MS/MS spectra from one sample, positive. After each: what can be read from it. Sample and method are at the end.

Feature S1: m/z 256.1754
89.058 31
130.047 5
133.084 27
138.047 4
177.059 4
195.126 5
196.026 5
238.141 4
239.066 8
239.149 100 C10H23O6+ (loss of NH3)
240.156 20
Interpretation: [M+NH4]+ of C10H22O6, probably pentaethylene glycol, OCCOCCOCCOCCOCCO. This scan alone may not settle the call. Estimated probability 0.82. tR 0.9 min.
Chance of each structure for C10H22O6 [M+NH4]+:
  pentaethylene glycol, OCCOCCOCCOCCOCCO 0.82
  none of these 0.18

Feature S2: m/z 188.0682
118.063 8 C6H9NNa+ (loss of C3H2O2)
119.034 4
128.934 5
137.055 5
143.079 5
144.080 20
146.058 56 C7H9NNaO+ (loss of C2H2O)
148.029 4
153.090 4
155.055 7
170.059 4
181.928 4
184.010 5
188.069 100 precursor
Interpretation: Tentative composition C9H11NNaO2+. Estimated probability 0.55. tR 1.0 min.

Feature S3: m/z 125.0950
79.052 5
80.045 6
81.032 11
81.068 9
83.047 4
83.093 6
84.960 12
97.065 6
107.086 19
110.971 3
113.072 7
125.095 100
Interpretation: Precursor loses C3H6 to 83.047, C2H6O to 79.052. Fragments with one fitting formula: 107.086 C8H11+, 97.065 C6H9O+. tR 0.8 min.

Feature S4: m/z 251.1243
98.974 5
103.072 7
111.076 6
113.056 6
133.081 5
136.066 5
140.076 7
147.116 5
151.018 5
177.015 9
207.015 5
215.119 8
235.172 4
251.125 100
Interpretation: Tentative composition C12H20NaO4+. This scan alone may not settle the call. tR 1.7 min.

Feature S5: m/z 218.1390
99.043 8 C5H7O2+
109.063 6
126.039 5
137.093 6
141.092 8
141.923 5
155.106 16 C9H15O2+ (loss of CH5NO2)
165.044 5
165.089 16
183.101 100 C10H15O3+ (loss of H2O + NH3)
Interpretation: Likely formula C10H16O4 ([M+NH4]+, ion C10H20NO4+). This scan alone may not settle the call. Estimated probability 0.92. tR 1.2 min.
Chance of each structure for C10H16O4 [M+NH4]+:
  6,9-dioxo-decanoic acid, CC(=O)CCC(=O)CCCCC(=O)O 0.16
  none of these 0.84

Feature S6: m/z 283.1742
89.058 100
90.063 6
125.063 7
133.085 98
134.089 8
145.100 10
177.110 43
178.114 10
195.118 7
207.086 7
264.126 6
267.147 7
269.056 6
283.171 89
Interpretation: No annotation. tR 1.7 min.

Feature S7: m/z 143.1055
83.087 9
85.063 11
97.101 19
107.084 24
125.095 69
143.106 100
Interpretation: Precursor loses H2O to 125.095, 2 H2O to 107.084, CH2O2 to 97.101. Fragments with one fitting formula: 97.101 C7H13+. tR 0.9 min.

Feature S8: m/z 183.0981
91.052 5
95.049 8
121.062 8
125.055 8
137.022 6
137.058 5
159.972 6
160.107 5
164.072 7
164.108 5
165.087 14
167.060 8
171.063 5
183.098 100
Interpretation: Precursor loses H2O to 165.087. tR 0.8 min.

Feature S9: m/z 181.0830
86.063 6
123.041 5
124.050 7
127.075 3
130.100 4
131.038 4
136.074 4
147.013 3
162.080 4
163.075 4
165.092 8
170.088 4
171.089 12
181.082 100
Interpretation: Fragments with one fitting formula: 124.050 C5H6N3O+. tR 1.0 min.

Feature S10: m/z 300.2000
84.083 7
89.059 32 C4H9O2+
133.083 20
134.087 10
137.058 20
166.079 7
177.112 17
194.048 7
198.053 8
218.064 9
221.095 7
247.143 8
283.174 100 C12H27O7+ (loss of NH3)
284.185 15
Interpretation: [M+NH4]+ of C12H26O7; probably Hexaethylene glycol, OCCOCCOCCOCCOCCOCCO or a near isomer. This scan alone may not settle the call. Estimated probability 0.78. tR 1.4 min.
Chance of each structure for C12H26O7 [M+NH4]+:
  Hexaethylene glycol, OCCOCCOCCOCCOCCOCCO 0.40
  none of these 0.60

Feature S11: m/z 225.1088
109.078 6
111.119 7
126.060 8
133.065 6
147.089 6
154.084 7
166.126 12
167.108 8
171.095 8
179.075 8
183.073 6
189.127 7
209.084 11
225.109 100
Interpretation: Tentative composition C10H18NaO4+. This scan alone may not settle the call. tR 1.1 min.

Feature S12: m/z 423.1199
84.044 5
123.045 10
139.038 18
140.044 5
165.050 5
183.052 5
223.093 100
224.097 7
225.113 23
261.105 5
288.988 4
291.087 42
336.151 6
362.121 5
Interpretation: Ranked ion formulas (unconfirmed): C17H24N2NaO7S+ (88% of fragment height). tR 1.5 min.

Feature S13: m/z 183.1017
95.048 5
95.085 9 C7H11+ (loss of C3H4O3)
99.042 13
123.081 16 C8H11O+ (loss of C2H4O2)
125.058 10
137.093 8
141.090 4 C8H13O2+ (loss of C2H2O)
147.083 5
155.105 8
165.091 47 C10H13O2+ (loss of H2O)
166.095 5
167.104 8
170.051 3
183.101 100 precursor
Interpretation: The ion is C10H15O3+. This scan alone may not settle the call. Estimated probability 0.98. tR 1.3 min.

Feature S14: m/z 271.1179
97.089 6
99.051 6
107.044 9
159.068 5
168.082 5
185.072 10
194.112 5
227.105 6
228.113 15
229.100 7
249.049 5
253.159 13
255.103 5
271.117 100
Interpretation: Precursor loses HNCO to 228.113. tR 1.6 min.

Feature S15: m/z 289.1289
111.045 7
119.048 7 C8H7O+
138.070 9
157.084 20
159.080 9 C11H11O+
180.094 7
185.060 10 C12H9O2+
187.040 7
212.076 13
230.080 61 C13H12NO3+ (loss of CH5N3)
245.108 7
272.151 8
281.099 7
289.130 100 precursor
Interpretation: Likely formula C14H16N4O3 ([M+H]+, ion C14H17N4O3+). This scan alone may not settle the call. Estimated probability 0.71. tR 0.7 min.

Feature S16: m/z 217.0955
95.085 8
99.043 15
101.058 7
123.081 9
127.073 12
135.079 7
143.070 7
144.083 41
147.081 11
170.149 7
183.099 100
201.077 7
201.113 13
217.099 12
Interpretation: Fragments with one fitting formula: 143.070 C7H11O3+, 123.081 C8H11O+, 95.085 C7H11+. tR 1.5 min.

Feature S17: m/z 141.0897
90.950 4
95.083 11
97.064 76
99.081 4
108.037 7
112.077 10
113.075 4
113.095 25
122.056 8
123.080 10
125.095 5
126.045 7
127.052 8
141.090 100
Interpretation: Precursor loses H2O to 123.080, CO to 113.095. Fragments with one fitting formula: 123.080 C8H11O+. tR 1.1 min.

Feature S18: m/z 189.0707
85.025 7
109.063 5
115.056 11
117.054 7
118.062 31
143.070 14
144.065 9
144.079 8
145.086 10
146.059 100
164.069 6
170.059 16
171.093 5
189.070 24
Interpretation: Unknown. tR 0.9 min.

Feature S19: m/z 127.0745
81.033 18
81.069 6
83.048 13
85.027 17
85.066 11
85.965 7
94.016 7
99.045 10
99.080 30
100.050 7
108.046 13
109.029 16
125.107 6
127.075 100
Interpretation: Precursor loses CO to 99.080, C3H6 to 85.027, CH2O2 to 81.069, C2H6O to 81.033. Fragments with one fitting formula: 81.069 C6H9+. tR 0.6 min.

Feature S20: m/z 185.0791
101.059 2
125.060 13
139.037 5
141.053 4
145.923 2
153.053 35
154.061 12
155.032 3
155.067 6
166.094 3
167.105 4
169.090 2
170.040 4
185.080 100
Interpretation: Precursor loses CH4O to 153.053, C2H6O to 139.037. Fragments with one fitting formula: 154.061 C6H8N3O2+, 125.060 C7H9O2+. tR 1.7 min.

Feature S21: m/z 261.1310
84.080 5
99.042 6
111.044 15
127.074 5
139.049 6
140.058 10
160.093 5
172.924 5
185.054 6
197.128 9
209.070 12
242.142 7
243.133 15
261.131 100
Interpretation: Fragments with one fitting formula: 139.049 C6H7N2O2+, 111.044 C6H7O2+, 84.080 C5H10N+. Possible markers: 84.080 (lysine or pipecolate immonium). tR 0.7 min.

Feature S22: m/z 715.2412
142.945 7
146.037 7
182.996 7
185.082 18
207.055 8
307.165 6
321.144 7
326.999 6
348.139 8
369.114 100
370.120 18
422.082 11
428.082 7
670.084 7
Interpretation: Tentative composition C32H43O18+. This scan alone may not settle the call. tR 1.6 min.

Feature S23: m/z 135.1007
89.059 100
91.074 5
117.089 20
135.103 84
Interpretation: Precursor loses H2O to 117.089, C2H6O to 89.059. tR 0.7 min.

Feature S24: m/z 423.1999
139.039 7 C7H7O3+
158.070 7
184.105 7
223.093 100 C10H16NaO4+
224.096 10
225.107 63
236.160 9
247.126 9
273.070 6
281.004 9
291.095 24
292.086 9
381.113 8
403.016 7
Interpretation: Tentative composition C20H32NaO8+. This scan alone may not settle the call. Estimated probability 0.79. tR 1.3 min.

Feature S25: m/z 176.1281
89.969 4
97.061 21
99.080 5 C6H11O+ (loss of C2H7NO2)
141.090 100 C8H13O2+ (loss of H2O + NH3)
142.093 4
146.997 5
153.035 6
156.149 6
159.102 42 C8H15O3+ (loss of NH3)
163.004 5
176.127 8 precursor
Interpretation: Likely formula C8H14O3 ([M+NH4]+, ion C8H18NO3+). This scan alone may not settle the call. Estimated probability 0.81. tR 1.0 min.

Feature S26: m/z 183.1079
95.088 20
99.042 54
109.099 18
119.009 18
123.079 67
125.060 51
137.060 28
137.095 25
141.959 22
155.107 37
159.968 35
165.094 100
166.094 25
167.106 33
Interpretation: Unknown. tR 1.1 min.

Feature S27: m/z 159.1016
81.073 7
97.064 41
99.046 14
99.080 5 C6H11O+ (loss of C2H4O2)
116.076 5
122.049 7
123.078 4
126.006 5
131.084 4
133.034 4
133.102 6
138.056 5
141.090 100 C8H13O2+ (loss of H2O)
142.091 11
Interpretation: Likely formula C8H14O3 ([M+H]+, ion C8H15O3+). This scan alone may not settle the call. Estimated probability 0.92. tR 0.9 min.

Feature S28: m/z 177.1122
95.089 11
97.068 19
99.045 8
101.060 6 C5H9O2+ (loss of C3H8O2)
123.079 8
130.994 5
141.054 6
141.090 100 C8H13O2+ (loss of 2 H2O)
141.163 6
147.101 5 C7H15O3+ (loss of CH2O)
158.085 6
159.066 10
172.943 6
177.111 15 precursor
Interpretation: Likely formula C8H16O4 ([M+H]+, ion C8H17O4+). Estimated probability 0.74. tR 0.6 min.

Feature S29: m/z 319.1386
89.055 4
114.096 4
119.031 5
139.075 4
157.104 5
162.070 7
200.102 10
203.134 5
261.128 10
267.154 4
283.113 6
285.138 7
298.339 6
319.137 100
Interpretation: Precursor loses C6H12O6 to 139.075. tR 1.7 min.
